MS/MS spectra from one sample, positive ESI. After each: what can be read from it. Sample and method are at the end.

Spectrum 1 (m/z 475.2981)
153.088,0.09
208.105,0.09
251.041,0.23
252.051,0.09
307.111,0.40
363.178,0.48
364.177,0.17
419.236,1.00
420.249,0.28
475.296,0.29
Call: Tentatively bis(2,4-ditert-butylphenyl) hydrogen phosphate, CC(C)(C)c1ccc(OP(=O)(O)Oc2ccc(C(C)(C)C)cc2C(C)(C)C)c(C(C)(C)C)c1 (C28H43O4P, [M+H]+). This scan alone may not settle the call. RT 7.1 min.
Assigned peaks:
475.296 = C28H44O4P+ precursor
419.236 = C24H36O4P+
307.111 = C16H20O4P+
Ranked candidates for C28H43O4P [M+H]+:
bis(2,4-ditert-butylphenyl) hydrogen phosphate, CC(C)(C)c1ccc(OP(=O)(O)Oc2ccc(C(C)(C)C)cc2C(C)(C)C)c(C(C)(C)C)c1: 0.53
bis(3,5-ditert-butylphenyl) hydrogen phosphate, CC(C)(C)c1cc(OP(=O)(O)Oc2cc(C(C)(C)C)cc(C(C)(C)C)c2)cc(C(C)(C)C)c1: 0.03
not listed: 0.44

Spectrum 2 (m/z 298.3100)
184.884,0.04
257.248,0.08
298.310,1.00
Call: Ion formula probably C19H40NO+. This scan alone may not settle the call. RT 8.2 min.

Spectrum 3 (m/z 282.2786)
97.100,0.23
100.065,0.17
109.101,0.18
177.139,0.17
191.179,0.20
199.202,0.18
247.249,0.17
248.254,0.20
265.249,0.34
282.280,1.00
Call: Ion formula probably C18H36NO+. RT 7.3 min.

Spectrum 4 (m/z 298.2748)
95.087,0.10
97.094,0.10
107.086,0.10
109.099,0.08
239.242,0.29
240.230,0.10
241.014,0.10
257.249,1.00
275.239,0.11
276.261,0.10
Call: Composition C18H36NO2+; not identified further. This scan alone may not settle the call. RT 7.6 min.
Assigned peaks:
257.249 = C16H33O2+
240.230 = C15H30NO+
107.086 = C8H11+
95.087 = C7H11+

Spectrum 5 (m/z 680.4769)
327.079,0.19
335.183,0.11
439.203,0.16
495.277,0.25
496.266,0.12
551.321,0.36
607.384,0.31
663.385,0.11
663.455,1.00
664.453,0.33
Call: Ion formula probably C42H67NO4P+. Class: Organic phosphoric acids and derivatives. This scan alone may not settle the call. RT 9.2 min.
Assigned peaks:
664.453 = C41H63NO4P+
663.455 = C42H64O4P+
607.384 = C38H56O4P+
551.321 = C34H48O4P+
439.203 = C26H32O4P+

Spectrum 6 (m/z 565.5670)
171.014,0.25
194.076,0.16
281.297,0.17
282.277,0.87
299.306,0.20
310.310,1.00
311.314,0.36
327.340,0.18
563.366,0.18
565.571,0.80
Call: Tentatively N-[2-(hexadecanoylamino)ethyl]octadecanamide, CCCCCCCCCCCCCCCCCC(=O)NCCNC(=O)CCCCCCCCCCCCCCC or a related isomer (C36H72N2O2, [M+H]+). This scan alone may not settle the call. RT 9.8 min.
Assigned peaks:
565.571 = C36H73N2O2+ precursor
310.310 = C20H40NO+
299.306 = C18H39N2O+
282.277 = C18H36NO+
281.297 = C18H37N2+
Ranked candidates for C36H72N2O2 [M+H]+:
N-[2-(hexadecanoylamino)ethyl]octadecanamide, CCCCCCCCCCCCCCCCCC(=O)NCCNC(=O)CCCCCCCCCCCCCCC: 0.68
not listed: 0.32

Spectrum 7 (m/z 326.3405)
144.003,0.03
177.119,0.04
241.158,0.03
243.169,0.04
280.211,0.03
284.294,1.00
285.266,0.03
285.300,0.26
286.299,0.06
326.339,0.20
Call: Ion formula probably C21H44NO+. RT 8.5 min.
Assigned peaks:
326.339 = C21H44NO+ precursor
284.294 = C18H38NO+
Ranked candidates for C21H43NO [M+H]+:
N-propan-2-yloctadecanamide, CCCCCCCCCCCCCCCCCC(=O)NC(C)C: 0.08
16-methyl-N-propan-2-ylheptadecanamide, CC(C)CCCCCCCCCCCCCCC(=O)NC(C)C: 0.04
not listed: 0.88

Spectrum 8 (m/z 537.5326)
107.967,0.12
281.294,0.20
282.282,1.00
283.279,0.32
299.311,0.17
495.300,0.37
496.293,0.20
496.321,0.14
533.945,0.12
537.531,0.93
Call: Ion formula probably C34H69N2O2+. This scan alone may not settle the call. Some main peaks are unassigned, so the spectrum may be mixed. RT 8.4 min.

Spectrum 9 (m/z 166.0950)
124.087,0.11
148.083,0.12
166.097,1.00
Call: Ion formula probably C8H12N3O+. This scan alone may not settle the call. RT 8.5 min.

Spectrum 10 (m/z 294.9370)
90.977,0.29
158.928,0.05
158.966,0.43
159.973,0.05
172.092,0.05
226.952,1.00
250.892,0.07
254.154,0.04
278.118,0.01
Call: Probably not a sample metabolite as such: salt cluster ion, C4O4F6Na3+. RT 9.9 min.

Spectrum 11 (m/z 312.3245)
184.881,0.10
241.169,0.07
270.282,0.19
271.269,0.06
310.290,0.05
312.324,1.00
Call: Ion formula probably C20H42NO+. This scan alone may not settle the call. RT 8.1 min.

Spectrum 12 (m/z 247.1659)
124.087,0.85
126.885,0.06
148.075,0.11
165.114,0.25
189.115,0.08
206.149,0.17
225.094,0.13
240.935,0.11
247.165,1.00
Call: Composition C12H19N6+; not identified further. This scan alone may not settle the call. RT 9.9 min.
Assigned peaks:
247.165 = C12H19N6+ precursor
165.114 = C8H13N4+
124.087 = C6H10N3+

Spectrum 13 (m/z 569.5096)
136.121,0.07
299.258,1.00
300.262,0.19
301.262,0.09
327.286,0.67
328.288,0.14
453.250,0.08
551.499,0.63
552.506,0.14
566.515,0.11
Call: C35H69O5+; most likely C35H68O5 as [M+H]+. No structure assigned. This scan alone may not settle the call. RT 9.3 min.
Assigned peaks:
551.499 = C35H67O4+
327.286 = C20H39O3+
299.258 = C18H35O3+

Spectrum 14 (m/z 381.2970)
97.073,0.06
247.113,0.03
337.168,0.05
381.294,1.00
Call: Composition C21H42NaO4+; not identified further. Another ion of the same compound would help confirm this. RT 7.8 min.

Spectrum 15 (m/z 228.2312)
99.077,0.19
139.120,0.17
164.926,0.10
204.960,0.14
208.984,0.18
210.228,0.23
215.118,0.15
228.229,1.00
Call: Ion formula probably C14H30NO+. This scan alone may not settle the call. Some main peaks are unassigned, so the spectrum may be mixed. RT 7.3 min.

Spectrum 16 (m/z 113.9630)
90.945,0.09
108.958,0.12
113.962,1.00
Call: Probably not a sample metabolite as such: iron adduct ion, FeC2H4NO+. RT 10.0 min.

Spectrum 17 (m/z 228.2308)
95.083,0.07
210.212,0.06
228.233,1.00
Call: Ion formula probably C14H30NO+. This scan alone may not settle the call. RT 7.3 min.

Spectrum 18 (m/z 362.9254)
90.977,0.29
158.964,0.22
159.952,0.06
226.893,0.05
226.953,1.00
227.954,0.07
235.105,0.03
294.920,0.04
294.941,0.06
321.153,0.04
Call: Reads as inorganic or metal-containing ion. RT 9.9 min.

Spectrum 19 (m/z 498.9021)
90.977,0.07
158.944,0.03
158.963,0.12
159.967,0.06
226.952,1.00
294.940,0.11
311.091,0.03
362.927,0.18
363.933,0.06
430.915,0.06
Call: Reads as inorganic or metal-containing ion. RT 9.9 min.

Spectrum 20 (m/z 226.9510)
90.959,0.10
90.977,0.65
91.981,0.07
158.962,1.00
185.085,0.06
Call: Reads as inorganic or metal-containing ion. RT 9.9 min.

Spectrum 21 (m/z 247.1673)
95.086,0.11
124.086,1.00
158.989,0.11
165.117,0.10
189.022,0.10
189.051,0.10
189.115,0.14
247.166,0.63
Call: Ion formula probably C12H19N6+. This scan alone may not settle the call. RT 7.9 min.
Assigned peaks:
247.166 = C12H19N6+ precursor
189.115 = C10H13N4+
124.086 = C6H10N3+
95.086 = C7H11+

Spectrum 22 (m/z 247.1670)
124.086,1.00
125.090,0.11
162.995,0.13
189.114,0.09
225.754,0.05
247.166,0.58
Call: Ion formula probably C16H23O2+. RT 7.5 min.

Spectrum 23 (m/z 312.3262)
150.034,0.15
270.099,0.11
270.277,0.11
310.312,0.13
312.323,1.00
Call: Ion formula probably C20H42NO+. RT 8.7 min.

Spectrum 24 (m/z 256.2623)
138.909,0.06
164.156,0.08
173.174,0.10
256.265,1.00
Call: Ion formula probably C16H34NO+. This scan alone may not settle the call. RT 7.1 min.

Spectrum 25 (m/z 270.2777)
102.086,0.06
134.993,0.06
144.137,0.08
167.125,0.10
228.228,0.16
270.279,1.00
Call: C17H36NO+; most likely C17H35NO as [M+H]+. No structure assigned. RT 7.3 min.

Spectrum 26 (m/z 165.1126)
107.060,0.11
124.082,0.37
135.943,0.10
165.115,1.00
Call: Composition C8H13N4+; not identified further. This scan alone may not settle the call. RT 9.9 min.

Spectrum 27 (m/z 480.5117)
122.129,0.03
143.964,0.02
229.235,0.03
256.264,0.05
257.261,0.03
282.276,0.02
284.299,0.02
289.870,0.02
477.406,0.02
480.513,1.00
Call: Ion formula probably C32H66NO+. RT 9.1 min.

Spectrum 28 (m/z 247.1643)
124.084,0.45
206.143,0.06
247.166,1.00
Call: Composition C12H19N6+; not identified further. This scan alone may not settle the call. RT 7.4 min.

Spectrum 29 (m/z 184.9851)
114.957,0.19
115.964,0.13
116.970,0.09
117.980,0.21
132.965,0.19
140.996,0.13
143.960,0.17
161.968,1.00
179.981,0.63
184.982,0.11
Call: Reads as inorganic or metal-containing ion. RT 10.0 min.

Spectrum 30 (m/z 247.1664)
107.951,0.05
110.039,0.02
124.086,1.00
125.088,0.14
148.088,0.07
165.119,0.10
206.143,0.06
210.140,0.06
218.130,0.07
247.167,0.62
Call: Composition C12H19N6+; not identified further. This scan alone may not settle the call. RT 8.5 min.
Assigned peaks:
247.167 = C12H19N6+ precursor
148.088 = C8H10N3+
124.086 = C6H10N3+

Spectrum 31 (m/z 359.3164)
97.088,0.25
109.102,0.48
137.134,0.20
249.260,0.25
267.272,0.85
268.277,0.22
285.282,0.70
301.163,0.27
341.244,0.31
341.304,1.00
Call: C21H43O4+; most likely C21H42O4 as [M+H]+. No structure assigned. Some main peaks are unassigned, so the spectrum may be mixed. RT 7.8 min.

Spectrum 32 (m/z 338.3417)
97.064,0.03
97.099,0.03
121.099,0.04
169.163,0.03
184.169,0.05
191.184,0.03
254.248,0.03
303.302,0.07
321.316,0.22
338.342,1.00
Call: Probably FA 22:1 amide, C22H43NO, as [M+H]+. RT 8.4 min.
Assigned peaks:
338.342 = C22H44NO+ precursor
321.316 = C22H41O+
303.302 = C22H39+
254.248 = C16H32NO+
184.169 = C11H22NO+
97.099 = C7H13+
97.064 = C6H9O+

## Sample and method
Source: Staphylococcus aureus
MS platform: maXis
Extract: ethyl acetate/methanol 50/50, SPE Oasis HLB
Material: bacterial isolate extract
Clinical group: atopic dermatitis
Project: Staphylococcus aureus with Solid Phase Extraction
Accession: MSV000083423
